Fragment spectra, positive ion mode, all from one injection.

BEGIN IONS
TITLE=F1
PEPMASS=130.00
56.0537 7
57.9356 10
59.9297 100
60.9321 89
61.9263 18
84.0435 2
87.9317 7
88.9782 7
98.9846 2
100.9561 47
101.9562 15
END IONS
Reads as inorganic or metal-containing ion. Confidence 0.80. tR 18.7 min.

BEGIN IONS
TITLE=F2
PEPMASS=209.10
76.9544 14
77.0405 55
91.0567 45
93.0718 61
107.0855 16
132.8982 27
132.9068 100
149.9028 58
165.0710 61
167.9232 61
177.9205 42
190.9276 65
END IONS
Reads as inorganic or metal-containing ion. A better scan would help confirm this. Confidence 0.78. tR 18.7 min.

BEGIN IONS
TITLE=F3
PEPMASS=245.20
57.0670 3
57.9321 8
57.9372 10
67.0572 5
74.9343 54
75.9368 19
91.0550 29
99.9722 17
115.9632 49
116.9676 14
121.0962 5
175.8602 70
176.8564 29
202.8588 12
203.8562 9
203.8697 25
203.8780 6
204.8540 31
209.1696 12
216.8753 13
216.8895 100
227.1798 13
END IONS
Reads as inorganic or metal-containing ion. A better scan would help confirm this. Confidence 0.78. tR 18.7 min.

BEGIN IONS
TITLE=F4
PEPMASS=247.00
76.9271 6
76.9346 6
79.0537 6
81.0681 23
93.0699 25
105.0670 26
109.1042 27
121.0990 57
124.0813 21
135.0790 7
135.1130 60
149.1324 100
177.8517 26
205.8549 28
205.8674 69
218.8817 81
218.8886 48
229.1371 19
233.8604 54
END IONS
Reads as inorganic or metal-containing ion. A better scan would help confirm this. Confidence 0.78. tR 18.7 min.

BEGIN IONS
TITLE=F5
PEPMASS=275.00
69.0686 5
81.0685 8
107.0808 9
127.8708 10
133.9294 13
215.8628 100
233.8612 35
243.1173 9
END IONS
Reads as inorganic or metal-containing ion. Confidence 0.80. tR 18.7 min.

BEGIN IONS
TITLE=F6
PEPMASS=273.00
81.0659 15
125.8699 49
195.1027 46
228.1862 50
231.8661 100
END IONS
Reads as inorganic or metal-containing ion. A better scan would help confirm this. Confidence 0.78. tR 18.7 min.

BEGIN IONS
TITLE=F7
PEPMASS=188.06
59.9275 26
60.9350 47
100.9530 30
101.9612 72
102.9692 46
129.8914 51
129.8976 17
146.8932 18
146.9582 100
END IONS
Reads as inorganic or metal-containing ion. Confidence 0.80. tR 18.7 min.

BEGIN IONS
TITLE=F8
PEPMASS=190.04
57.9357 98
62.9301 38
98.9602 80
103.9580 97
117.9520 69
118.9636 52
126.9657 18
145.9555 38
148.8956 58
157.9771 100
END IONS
Reads as inorganic or metal-containing ion. A better scan would help confirm this. Confidence 0.78. tR 18.7 min.

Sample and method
Species: Mus musculus
Instrument: ABI Sciex 5600 TripleTOF
This injection: treatment: none (chow diet); genotype: wild type; material: serum; chromatography: Reversed phase; ACQUITY UPLC BEH C18 (100 x 2.1mm,1.7um)
Data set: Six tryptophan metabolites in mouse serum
